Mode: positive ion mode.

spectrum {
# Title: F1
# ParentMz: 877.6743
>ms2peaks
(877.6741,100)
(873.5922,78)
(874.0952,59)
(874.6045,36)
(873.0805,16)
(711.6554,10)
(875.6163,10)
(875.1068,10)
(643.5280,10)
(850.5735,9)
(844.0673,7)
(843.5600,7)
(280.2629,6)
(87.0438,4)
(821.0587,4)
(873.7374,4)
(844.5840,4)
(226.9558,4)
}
Composition C50H94NaO10+; not identified further. This ion alone may not settle the call. Much of the strong signal is not assigned to this ion. Retention time: 557 s.

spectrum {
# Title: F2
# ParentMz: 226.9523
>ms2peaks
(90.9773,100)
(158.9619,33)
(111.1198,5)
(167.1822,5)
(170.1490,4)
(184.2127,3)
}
Likely salt cluster ion: C3HO4F3Na3+. Estimated probability 0.97. Retention time: 559 s.

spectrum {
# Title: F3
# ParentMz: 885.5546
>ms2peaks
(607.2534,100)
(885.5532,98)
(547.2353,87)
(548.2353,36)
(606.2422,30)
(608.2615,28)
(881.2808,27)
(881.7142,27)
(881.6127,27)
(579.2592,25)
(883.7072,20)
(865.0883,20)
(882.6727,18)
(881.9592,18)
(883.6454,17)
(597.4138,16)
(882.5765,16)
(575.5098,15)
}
Likely formula C55H72N4O6 ([M+H]+, ion C55H73N4O6+). Retention time: 561 s.

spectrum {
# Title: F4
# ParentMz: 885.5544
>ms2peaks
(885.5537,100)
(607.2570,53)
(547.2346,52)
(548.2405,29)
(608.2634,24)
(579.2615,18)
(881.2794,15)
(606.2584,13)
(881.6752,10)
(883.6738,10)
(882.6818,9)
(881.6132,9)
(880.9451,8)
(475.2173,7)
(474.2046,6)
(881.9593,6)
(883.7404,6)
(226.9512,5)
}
Likely formula C55H72N4O6 ([M+H]+, ion C55H73N4O6+). Class: Tetrapyrroles and derivatives. Estimated probability 0.75. Retention time: 563 s.
Peaks: 474.2046: C32H28NO3+ | 475.2173: C35H27N2+ | 547.2346: C33H31N4O4+ | 548.2405: C35H34NO5+ | 579.2615: C34H35N4O5+ | 606.2584: C36H36N3O6+ | 607.2570: C35H35N4O6+ | 608.2634: C35H36N4O6+• | 885.5537: C55H73N4O6+ precursor
Candidates for C55H72N4O6 [M+H]+, with the chance of each: Pheophytin-b, C=Cc1c(C)c2cc3nc(c4c5[nH]c(cc6nc(cc1[nH]2)C(C=O)=C6CC)c(C)c5C(=O)C4C(=O)OC)C(CCC(=O)OCC=C(C)CCCC(C)CCCC(C)CCCC(C)C)C3C: 0.20 | C=CC1=C(C)c2cc3[nH]c(c4c5nc(cc6[nH]c(cc1n2)c(C=O)c6CC)C(C)=C5C(=O)C4C(=O)OC)C(CCC(=O)OCC=C(C)CCCC(C)CCCC(C)CCCC(C)C)C3C: 0.07 | CCC1=C(C)c2cc3[nH]c(cc4nc(c5c6[nH]c(cc1n2)c(C)c6C(O)=C5C(=O)OC)C(CCC(=O)OCC=C(C)CCCC(C)CCCC(C)CCCC(C)C)=C4C)c(C)c3C(C)=O: 0.04 | something else: 0.69

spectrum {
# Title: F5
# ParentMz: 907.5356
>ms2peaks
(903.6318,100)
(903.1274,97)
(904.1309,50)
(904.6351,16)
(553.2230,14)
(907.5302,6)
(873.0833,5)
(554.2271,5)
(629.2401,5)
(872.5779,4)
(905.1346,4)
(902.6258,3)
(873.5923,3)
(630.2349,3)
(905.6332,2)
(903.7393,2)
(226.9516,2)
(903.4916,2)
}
Ion formula probably C55H72N4NaO6+. This ion alone may not settle the call. Much of the strong signal is not assigned to this ion. Retention time: 563 s.

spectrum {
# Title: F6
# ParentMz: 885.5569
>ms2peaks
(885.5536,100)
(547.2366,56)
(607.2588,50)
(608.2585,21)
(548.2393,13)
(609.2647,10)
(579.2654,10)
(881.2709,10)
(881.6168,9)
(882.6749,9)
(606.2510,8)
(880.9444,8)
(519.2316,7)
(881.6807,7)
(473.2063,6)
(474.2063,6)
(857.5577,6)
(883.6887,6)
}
Ion formula probably C55H73N4O6+. This scan alone may not settle the call. Retention time: 564 s.

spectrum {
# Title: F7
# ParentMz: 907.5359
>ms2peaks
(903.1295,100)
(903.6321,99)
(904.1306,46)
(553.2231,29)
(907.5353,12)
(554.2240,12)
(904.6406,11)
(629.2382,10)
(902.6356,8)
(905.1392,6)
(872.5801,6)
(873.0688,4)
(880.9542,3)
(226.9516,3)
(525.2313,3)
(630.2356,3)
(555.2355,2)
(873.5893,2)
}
Ion formula probably C55H72N4NaO6+. This ion alone may not settle the call. Much of the strong signal is not assigned to this ion. Retention time: 564 s.

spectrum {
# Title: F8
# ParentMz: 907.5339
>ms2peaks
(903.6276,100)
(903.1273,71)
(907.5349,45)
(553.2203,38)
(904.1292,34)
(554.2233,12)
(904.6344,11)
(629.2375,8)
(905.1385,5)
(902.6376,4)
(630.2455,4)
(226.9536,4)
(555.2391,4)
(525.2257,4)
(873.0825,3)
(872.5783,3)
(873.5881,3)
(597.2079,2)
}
Ion formula probably C55H72N4NaO6+. Much of the strong signal is not assigned to this ion. Retention time: 565 s.

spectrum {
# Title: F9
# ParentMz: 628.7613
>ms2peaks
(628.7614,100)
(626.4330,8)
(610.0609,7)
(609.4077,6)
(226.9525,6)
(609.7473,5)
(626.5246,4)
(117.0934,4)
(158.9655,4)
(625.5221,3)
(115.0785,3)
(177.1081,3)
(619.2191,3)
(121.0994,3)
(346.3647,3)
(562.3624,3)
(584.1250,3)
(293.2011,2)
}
Reads as inorganic or metal-containing ion. This scan alone may not settle the call. Estimated probability 0.75. Retention time: 565 s.

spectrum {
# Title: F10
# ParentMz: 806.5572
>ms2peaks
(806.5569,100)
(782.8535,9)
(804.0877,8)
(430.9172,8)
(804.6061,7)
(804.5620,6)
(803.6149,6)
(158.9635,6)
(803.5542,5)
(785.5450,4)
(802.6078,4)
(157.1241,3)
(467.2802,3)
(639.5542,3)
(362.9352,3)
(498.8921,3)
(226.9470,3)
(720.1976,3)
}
No confident formula. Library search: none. Retention time: 565 s.

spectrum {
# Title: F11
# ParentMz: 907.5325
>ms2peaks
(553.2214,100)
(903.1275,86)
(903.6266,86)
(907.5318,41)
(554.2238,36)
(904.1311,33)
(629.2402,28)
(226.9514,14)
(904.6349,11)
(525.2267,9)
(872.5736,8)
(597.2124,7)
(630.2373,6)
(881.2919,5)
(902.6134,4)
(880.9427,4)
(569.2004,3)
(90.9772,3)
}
Ion formula probably C55H72N4NaO6+. Much of the strong signal is not assigned to this ion. Retention time: 566 s.

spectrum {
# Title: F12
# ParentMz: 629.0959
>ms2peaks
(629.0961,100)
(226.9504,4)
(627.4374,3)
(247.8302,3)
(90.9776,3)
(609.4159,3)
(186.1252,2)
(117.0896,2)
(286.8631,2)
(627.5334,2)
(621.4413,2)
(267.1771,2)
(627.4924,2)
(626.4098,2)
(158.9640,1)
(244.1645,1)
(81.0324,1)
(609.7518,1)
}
Reads as inorganic or metal-containing ion. This scan alone may not settle the call. Estimated probability 0.76. Retention time: 567 s.

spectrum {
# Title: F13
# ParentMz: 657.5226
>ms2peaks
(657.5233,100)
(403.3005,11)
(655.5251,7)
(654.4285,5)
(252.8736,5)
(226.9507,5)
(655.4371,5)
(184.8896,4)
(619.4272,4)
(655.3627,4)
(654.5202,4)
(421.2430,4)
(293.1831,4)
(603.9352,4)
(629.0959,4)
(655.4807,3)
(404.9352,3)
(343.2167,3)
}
No confident formula. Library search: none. Retention time: 572 s.

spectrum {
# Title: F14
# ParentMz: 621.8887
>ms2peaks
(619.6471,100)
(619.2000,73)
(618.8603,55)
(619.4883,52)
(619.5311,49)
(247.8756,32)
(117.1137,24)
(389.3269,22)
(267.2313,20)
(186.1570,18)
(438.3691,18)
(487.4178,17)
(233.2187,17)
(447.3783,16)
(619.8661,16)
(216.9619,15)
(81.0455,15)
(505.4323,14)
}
Small ions: 117.1137 C4H13N4+, 81.0455 C4H5N2+. No confident formula. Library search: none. Retention time: 572 s.

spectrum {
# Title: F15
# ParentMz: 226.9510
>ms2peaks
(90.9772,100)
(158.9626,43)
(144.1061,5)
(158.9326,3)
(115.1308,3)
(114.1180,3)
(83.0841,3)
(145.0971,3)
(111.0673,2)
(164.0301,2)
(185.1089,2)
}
Likely salt cluster ion: C3HO4F3Na3+. Estimated probability 0.97. Retention time: 574 s.

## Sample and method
Sample origin: Homo sapiens
Acquired on: maXis
Run details: material: feces
Study: Danone fermentation study
Tags: fecal, fermentation, fermented foods
